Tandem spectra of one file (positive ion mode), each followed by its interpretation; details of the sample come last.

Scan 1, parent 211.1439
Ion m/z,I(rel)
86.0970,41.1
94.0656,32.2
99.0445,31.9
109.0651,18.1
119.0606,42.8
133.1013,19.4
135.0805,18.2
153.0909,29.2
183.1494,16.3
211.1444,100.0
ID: Tentative composition C11H19N2O2+. Retention 2.1 min.
Peak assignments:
86.0970 C5H12N+
94.0656 C6H8N+
99.0445 C5H7O2+
109.0651 C7H9O+
133.1013 C10H13+ (CH6N2O2 lost)
135.0805 C9H11O+ (C2H8N2O lost)
153.0909 C9H13O2+ (C2H6N2 lost)
183.1494 C10H19N2O+ (CO lost)
211.1444 C11H19N2O2+ precursor

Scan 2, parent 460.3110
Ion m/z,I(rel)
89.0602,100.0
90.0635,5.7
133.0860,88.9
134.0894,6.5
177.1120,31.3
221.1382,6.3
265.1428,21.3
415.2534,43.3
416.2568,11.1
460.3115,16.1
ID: [M+NH4]+ of C20H42O10; best candidate, uncertain: PEG-10EO, CCOCCOCCOCCOCCOCCOCCOCCOCCOCCO. Class: Organooxygen compounds. Retention 2.1 min.
Ranked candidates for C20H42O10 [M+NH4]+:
PEG-10EO, CCOCCOCCOCCOCCOCCOCCOCCOCCOCCO: 0.54
other: 0.46
Peak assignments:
89.0602 C4H9O2+
133.0860 C6H13O3+
177.1120 C8H17O4+
221.1382 C10H21O5+
415.2534 C18H39O10+ (C2H7N lost)
460.3115 C20H46NO10+ precursor

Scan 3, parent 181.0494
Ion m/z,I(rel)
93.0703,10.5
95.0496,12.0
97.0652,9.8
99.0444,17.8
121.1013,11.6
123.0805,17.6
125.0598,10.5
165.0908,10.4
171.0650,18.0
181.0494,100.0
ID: Composition C9H9O4+; not identified further. Retention 2.2 min.

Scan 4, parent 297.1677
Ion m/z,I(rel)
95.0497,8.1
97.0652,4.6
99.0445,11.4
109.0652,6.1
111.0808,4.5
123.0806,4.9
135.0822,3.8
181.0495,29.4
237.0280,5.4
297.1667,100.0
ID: Tentative composition C14H26NaO5+. Retention 2.2 min.
Peak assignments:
95.0497 C6H7O+
97.0652 C6H9O+
99.0445 C5H7O2+
109.0652 C7H9O+
111.0808 C7H11O+
297.1667 C14H26NaO5+ precursor

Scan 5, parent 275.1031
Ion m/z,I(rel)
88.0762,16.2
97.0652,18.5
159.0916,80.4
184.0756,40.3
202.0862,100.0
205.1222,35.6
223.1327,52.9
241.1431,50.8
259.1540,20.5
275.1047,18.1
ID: Small ions: 159.0916 C10H11N2+, 97.0652 C6H9O+, 88.0762 C4H10NO+. No confident formula. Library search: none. Retention 2.2 min.

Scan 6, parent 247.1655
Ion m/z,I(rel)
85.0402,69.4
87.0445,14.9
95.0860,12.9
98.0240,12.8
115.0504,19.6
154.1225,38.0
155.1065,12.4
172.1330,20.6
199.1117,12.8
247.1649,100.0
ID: Tentative composition C11H23N2O4+. This spectrum alone may not be enough to confirm it. Retention 2.2 min.
Peak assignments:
85.0402 C3H5N2O+
95.0860 C7H11+
98.0240 C4H4NO2+
115.0504 C4H7N2O2+
154.1225 C9H16NO+ (C2H7NO3 lost)
155.1065 C9H15O2+ (C2H8N2O2 lost)
172.1330 C9H18NO2+ (C2H5NO2 lost)
247.1649 C11H23N2O4+ precursor

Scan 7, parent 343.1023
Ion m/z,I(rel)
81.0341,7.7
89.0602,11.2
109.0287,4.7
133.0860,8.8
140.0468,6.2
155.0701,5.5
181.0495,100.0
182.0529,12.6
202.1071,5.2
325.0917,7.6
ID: [M+H-H2O]+ of C15H20O10; a weak lead is COc1cc(C(=O)OCC2OC(O)C(O)C(O)C2O)cc(OC)c1O or something close to it. Retention 2.2 min.
Ranked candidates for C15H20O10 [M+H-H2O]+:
COc1cc(C(=O)OCC2OC(O)C(O)C(O)C2O)cc(OC)c1O: 0.38
Benzoic acid + 1O, 2MeO, O-Hex, COc1cc(C(=O)OC2OC(CO)C(O)C(O)C2O)cc(OC)c1O: 0.09
other: 0.53
Peak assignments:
81.0341 C5H5O+
89.0602 C4H9O2+
109.0287 C6H5O2+
133.0860 C6H13O3+
155.0701 C8H11O3+
181.0495 C9H9O4+
325.0917 C15H17O8+ (H2O lost)

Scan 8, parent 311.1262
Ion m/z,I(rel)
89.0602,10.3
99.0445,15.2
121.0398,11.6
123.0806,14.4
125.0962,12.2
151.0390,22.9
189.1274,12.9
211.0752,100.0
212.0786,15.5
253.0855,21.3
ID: Small ions: 99.0445 C5H7O2+, 89.0602 C4H9O2+. Formula candidates: C19H19O4+ 0.10. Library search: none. Retention 2.2 min.

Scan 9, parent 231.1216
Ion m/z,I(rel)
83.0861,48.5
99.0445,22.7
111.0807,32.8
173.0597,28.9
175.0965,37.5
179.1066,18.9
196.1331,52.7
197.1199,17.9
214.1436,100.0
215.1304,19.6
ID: Tentative composition C11H19O5+. A better scan would help confirm this. Some main peaks are unassigned, so the spectrum may be mixed. Retention 2.2 min.

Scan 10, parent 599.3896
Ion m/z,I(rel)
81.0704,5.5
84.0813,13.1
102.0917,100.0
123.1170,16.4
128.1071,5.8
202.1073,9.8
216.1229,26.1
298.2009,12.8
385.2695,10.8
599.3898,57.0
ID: Small ions: 128.1071 C7H14NO+, 123.1170 C9H15+, 102.0917 C5H12NO+, 84.0813 C5H10N+, 81.0704 C6H9+. Formula candidates: C31H55N2O9+ 0.41. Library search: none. Retention 2.2 min.

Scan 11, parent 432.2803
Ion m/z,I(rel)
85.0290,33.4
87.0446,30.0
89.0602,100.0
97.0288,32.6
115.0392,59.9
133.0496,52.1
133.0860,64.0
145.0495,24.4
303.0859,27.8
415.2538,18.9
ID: [M+NH4]+ of C18H38O10; best candidate, uncertain: Nonaethylene glycol, OCCOCCOCCOCCOCCOCCOCCOCCOCCO. Class: Organooxygen compounds. Retention 2.2 min.
Ranked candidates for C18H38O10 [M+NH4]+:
Nonaethylene glycol, OCCOCCOCCOCCOCCOCCOCCOCCOCCO: 0.69
other: 0.31
Peak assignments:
85.0290 C4H5O2+
87.0446 C4H7O2+
89.0602 C4H9O2+
97.0288 C5H5O2+
115.0392 C5H7O3+
133.0496 C5H9O4+
133.0860 C6H13O3+
145.0495 C6H9O4+
415.2538 C18H39O10+ (NH3 lost)

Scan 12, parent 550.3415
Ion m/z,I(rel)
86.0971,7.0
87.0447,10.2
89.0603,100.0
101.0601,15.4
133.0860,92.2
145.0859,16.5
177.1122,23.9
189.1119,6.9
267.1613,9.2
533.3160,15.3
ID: [M+NH4]+ of C23H48O13; a weak lead is OCCOCCOCCOCC(COCCOCCO)(COCCOCCO)COCCOCCO or something close to it. Retention 2.3 min.
Peak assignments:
87.0447 C4H7O2+
89.0603 C4H9O2+
101.0601 C5H9O2+
133.0860 C6H13O3+
145.0859 C7H13O3+
177.1122 C8H17O4+
189.1119 C9H17O4+
533.3160 C23H49O13+ (NH3 lost)

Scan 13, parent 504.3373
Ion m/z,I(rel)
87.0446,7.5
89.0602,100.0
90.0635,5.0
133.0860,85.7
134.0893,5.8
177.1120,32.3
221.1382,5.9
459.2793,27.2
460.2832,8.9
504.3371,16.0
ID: [M+NH4]+ of C22H46O11; best candidate, uncertain: CCOCCOCCOCCOCCOCCOCCOCCOCCOCCOCCO. Retention 2.3 min.
Ranked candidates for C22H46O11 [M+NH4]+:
CCOCCOCCOCCOCCOCCOCCOCCOCCOCCOCCO: 0.64
OCCOCCOCCOCCOCCCCOCCOCCOCCOCCOCCO: 0.03
other: 0.33
Peak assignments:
87.0446 C4H7O2+
89.0602 C4H9O2+
133.0860 C6H13O3+
177.1120 C8H17O4+
221.1382 C10H21O5+
459.2793 C20H43O11+ (C2H7N lost)
504.3371 C22H50NO11+ precursor

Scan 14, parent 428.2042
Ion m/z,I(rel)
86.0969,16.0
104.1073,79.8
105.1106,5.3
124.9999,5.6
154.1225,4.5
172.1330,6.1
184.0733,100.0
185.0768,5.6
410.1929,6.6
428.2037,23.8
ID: Probably LPC 9:1;O2, C17H34NO9P, as [M+H]+. Retention 2.3 min.
Peak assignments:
86.0969 C5H12N+
104.1073 C5H14NO+
124.9999 C2H6O4P+
154.1225 C9H16NO+
172.1330 C9H18NO2+
184.0733 C5H15NO4P+
410.1929 C17H33NO8P+ (H2O lost)
428.2037 C17H35NO9P+ precursor

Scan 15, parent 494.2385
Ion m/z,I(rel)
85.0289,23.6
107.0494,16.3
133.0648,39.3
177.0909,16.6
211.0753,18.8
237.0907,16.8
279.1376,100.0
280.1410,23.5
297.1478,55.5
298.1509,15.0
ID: Ion C25H36NO9+, likely [M+NH4]+ of C25H32O9; structure open. Retention 2.3 min.
Peak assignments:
85.0289 C4H5O2+
107.0494 C7H7O+
133.0648 C9H9O+
177.0909 C11H13O2+
211.0753 C14H11O2+
237.0907 C16H13O2+
297.1478 C19H21O3+

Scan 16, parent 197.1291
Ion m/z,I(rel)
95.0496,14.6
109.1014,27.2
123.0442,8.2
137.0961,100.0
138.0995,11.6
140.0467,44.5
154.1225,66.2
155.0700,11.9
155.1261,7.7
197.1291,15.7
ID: Ion C10H17N2O2+, likely [M+H]+ of C10H16N2O2; structure open. Retention 2.3 min.
Peak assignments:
95.0496 C6H7O+
109.1014 C8H13+ (C2H4N2O2 lost)
123.0442 C7H7O2+ (C3H10N2 lost)
137.0961 C9H13O+ (CH4N2O lost)
154.1225 C9H16NO+ (HNCO lost)
197.1291 C10H17N2O2+ precursor

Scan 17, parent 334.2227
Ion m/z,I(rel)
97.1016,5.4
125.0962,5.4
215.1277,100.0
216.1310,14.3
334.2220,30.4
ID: Composition C16H32NO6+; not identified further. A better scan would help confirm this. Retention 2.3 min.
Peak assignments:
97.1016 C7H13+
215.1277 C11H19O4+
334.2220 C16H32NO6+ precursor

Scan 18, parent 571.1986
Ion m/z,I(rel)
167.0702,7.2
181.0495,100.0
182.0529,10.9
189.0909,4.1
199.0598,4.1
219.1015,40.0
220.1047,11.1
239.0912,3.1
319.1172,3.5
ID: Ion C26H35O14+, likely [M+H]+ of C26H34O14; structure open. Retention 2.3 min.
Peak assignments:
167.0702 C9H11O3+
181.0495 C9H9O4+
189.0909 C12H13O2+
199.0598 C9H11O5+
219.1015 C13H15O3+

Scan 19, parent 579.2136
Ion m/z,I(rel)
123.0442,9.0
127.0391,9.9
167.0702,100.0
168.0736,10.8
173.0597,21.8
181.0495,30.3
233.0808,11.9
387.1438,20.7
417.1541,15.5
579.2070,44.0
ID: Small ions: 127.0391 C6H7O3+, 123.0442 C7H7O2+. No confident formula. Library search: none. Retention 2.3 min.

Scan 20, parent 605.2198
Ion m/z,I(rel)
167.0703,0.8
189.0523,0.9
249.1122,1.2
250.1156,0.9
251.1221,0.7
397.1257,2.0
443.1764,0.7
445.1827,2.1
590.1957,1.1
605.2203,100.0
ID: Likely Lyoniresinol 9'-glucoside, COc1cc(C2c3c(cc(OC)c(O)c3OC)CC(CO)C2COC2OC(CO)C(O)C(O)C2O)cc(OC)c1O or a close isomer (C28H38O13, [M+Na]+). Retention 2.4 min.
Ranked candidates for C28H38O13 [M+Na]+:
Lyoniresinol 9'-glucoside, COc1cc(C2c3c(cc(OC)c(O)c3OC)CC(CO)C2COC2OC(CO)C(O)C(O)C2O)cc(OC)c1O: 0.75
Lyoniresinol 9-glucoside, COc1cc(C2c3c(cc(OC)c(O)c3OC)CC(COC3OC(CO)C(O)C(O)C3O)C2CO)cc(OC)c1O: 0.08
other: 0.17
Peak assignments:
167.0703 C9H11O3+
189.0523 C9H10NaO3+
249.1122 C14H17O4+
397.1257 C20H22NaO7+
443.1764 C17H31O13+
445.1827 C22H30NaO8+
590.1957 C27H35NaO13+•
605.2203 C28H38NaO13+ precursor

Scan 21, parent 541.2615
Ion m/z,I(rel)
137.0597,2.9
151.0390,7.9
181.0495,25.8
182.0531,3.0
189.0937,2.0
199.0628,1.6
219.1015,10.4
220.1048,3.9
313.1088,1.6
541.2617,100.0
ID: Likely undecaethylene glycol, OCCOCCOCCOCCOCCOCCOCCOCCOCCOCCOCCO (C22H46O12, [M+K]+). This ion alone may not settle the call. Retention 2.4 min.
Peak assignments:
137.0597 C8H9O2+
151.0390 C8H7O3+
181.0495 C9H9O4+
219.1015 C13H15O3+
541.2617 C22H46KO12+ precursor

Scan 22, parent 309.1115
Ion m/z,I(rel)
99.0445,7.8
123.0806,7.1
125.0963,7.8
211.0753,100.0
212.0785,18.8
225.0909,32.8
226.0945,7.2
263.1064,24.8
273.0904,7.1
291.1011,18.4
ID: Tentative composition C19H17O4+. Retention 2.4 min.
Ranked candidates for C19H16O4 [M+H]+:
O=C1C=Cc2ccc(O)c(c2)-c2cc(ccc2O)CCC(=O)C1 (in silico): 0.07
O=C1C=CC(=O)Cc2ccc(O)c(c2)-c2cc(ccc2O)CC1 (in silico): 0.04
other: 0.89
Peak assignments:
99.0445 C5H7O2+
211.0753 C14H11O2+ (C5H6O2 lost)
225.0909 C15H13O2+ (C4H4O2 lost)
263.1064 C18H15O2+ (CH2O2 lost)
273.0904 C19H13O2+ (2 H2O lost)
291.1011 C19H15O3+ (H2O lost)

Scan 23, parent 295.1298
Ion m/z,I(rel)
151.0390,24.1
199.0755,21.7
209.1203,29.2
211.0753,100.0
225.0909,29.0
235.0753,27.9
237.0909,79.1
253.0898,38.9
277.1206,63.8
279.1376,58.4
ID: Neutral losses: H2O to 277.1206. No confident formula. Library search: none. Retention 2.4 min.

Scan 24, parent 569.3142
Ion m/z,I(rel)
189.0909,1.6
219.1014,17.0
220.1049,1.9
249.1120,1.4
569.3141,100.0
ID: Likely dodecaethylene glycol, OCCOCCOCCOCCOCCOCCOCCOCCOCCOCCOCCOCCO (C24H50O13, [M+Na]+). This ion alone may not settle the call. Retention 2.4 min.
Peak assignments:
189.0909 C12H13O2+
219.1014 C13H15O3+
249.1120 C14H17O4+
569.3141 C24H50NaO13+ precursor

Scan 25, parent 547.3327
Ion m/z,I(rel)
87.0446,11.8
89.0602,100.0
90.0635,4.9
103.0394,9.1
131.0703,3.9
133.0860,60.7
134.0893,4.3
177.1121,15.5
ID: Likely dodecaethylene glycol, OCCOCCOCCOCCOCCOCCOCCOCCOCCOCCOCCOCCO (C24H50O13, [M+H]+). Retention 2.4 min.
Ranked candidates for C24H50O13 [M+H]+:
dodecaethylene glycol, OCCOCCOCCOCCOCCOCCOCCOCCOCCOCCOCCOCCO: 0.83
other: 0.17
Peak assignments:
87.0446 C4H7O2+
89.0602 C4H9O2+
103.0394 C4H7O3+
133.0860 C6H13O3+
177.1121 C8H17O4+

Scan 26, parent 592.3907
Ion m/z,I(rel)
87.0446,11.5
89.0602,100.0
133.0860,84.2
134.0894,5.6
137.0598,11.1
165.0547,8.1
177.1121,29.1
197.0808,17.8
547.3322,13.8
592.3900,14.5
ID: Ion C26H58NO13+, likely [M+NH4]+ of C26H54O13; structure open. Class: Organooxygen compounds. Retention 2.4 min.
Ranked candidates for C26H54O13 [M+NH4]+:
CCOCCOCCOCCOCCOCCOCCOCCOCCOCCOCCOCCOCCO: 0.43
OCCOCCOCCOCCOCCOCCCCOCCOCCOCCOCCOCCOCCO: 0.05
other: 0.52
Peak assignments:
87.0446 C4H7O2+
89.0602 C4H9O2+
133.0860 C6H13O3+
137.0598 C8H9O2+
165.0547 C9H9O3+
177.1121 C8H17O4+
197.0808 C10H13O4+
547.3322 C24H51O13+ (C2H7N lost)
592.3900 C26H58NO13+ precursor

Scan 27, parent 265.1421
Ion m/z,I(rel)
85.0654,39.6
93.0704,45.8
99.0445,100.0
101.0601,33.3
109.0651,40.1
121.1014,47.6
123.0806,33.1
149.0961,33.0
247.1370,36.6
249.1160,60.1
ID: Small ions: 149.0961 C10H13O+, 121.1014 C9H13+, 109.0651 C7H9O+, 101.0601 C5H9O2+, 99.0445 C5H7O2+, 93.0704 C7H9+, 85.0654 C5H9O+. No confident formula. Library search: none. Retention 2.4 min.

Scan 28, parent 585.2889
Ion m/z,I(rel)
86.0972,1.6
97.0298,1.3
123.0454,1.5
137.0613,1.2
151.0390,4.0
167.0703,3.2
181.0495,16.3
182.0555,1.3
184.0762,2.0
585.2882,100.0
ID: [M+K]+ of C24H50O13; best candidate, uncertain: dodecaethylene glycol, OCCOCCOCCOCCOCCOCCOCCOCCOCCOCCOCCOCCO. This ion alone may not settle the call. Retention 2.4 min.
Peak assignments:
151.0390 C8H7O3+
167.0703 C9H11O3+
181.0495 C9H9O4+
585.2882 C24H50KO13+ precursor

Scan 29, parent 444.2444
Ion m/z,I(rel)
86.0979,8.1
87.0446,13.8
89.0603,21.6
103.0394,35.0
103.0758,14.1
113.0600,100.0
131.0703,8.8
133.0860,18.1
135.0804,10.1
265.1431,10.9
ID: Tentative composition C18H38NO11+. Retention 2.5 min.
Peak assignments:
87.0446 C4H7O2+
89.0603 C4H9O2+
103.0394 C4H7O3+
103.0758 C5H11O2+
113.0600 C6H9O2+
131.0703 C6H11O3+
133.0860 C6H13O3+
135.0804 C9H11O+
265.1431 C15H21O4+

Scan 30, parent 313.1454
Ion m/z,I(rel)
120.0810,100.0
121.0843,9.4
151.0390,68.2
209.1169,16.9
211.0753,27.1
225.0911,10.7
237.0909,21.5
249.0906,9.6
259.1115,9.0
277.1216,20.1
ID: Small ions: 120.0810 C8H10N+. No confident formula. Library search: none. Retention 2.5 min.

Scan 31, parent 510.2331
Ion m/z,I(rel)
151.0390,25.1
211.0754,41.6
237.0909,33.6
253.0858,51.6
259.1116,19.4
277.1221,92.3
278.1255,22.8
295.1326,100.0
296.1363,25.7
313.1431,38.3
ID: Ion C25H36NO10+, likely [M+NH4]+ of C25H32O10; structure open. Retention 2.5 min.
Peak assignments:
151.0390 C8H7O3+
211.0754 C14H11O2+
237.0909 C16H13O2+
253.0858 C16H13O3+
259.1116 C19H15O+
277.1221 C19H17O2+
313.1431 C19H21O4+

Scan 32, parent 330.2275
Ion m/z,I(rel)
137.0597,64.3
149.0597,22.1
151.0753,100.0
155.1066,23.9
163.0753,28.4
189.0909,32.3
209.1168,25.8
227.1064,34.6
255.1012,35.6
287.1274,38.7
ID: Tentative composition C17H32NO5+. Retention 2.5 min.
Peak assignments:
137.0597 C8H9O2+
149.0597 C9H9O2+
151.0753 C9H11O2+
155.1066 C9H15O2+
163.0753 C10H11O2+

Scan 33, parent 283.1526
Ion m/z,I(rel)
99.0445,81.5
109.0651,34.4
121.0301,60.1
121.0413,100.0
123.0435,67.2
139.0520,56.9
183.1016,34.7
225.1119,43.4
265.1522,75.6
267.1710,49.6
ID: Small ions: 109.0651 C7H9O+, 99.0445 C5H7O2+. No confident formula. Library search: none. Retention 2.5 min.

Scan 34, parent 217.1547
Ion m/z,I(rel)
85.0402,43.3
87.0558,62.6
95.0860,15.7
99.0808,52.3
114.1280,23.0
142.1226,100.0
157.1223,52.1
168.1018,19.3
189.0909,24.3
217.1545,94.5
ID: Tentative composition C10H21N2O3+. Retention 2.5 min.
Peak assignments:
85.0402 C3H5N2O+
87.0558 C3H7N2O+
95.0860 C7H11+
99.0808 C6H11O+
114.1280 C7H16N+
142.1226 C8H16NO+ (C2H5NO2 lost)
157.1223 C9H17O2+ (CH4N2O lost)
168.1018 C9H14NO2+ (CH7NO lost)
217.1545 C10H21N2O3+ precursor

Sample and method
Source: Homo sapiens
MS platform: Q Exactive
Preparation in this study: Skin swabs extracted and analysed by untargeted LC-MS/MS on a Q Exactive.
Material: skin swab
Study: MS Person Group 2
Tags: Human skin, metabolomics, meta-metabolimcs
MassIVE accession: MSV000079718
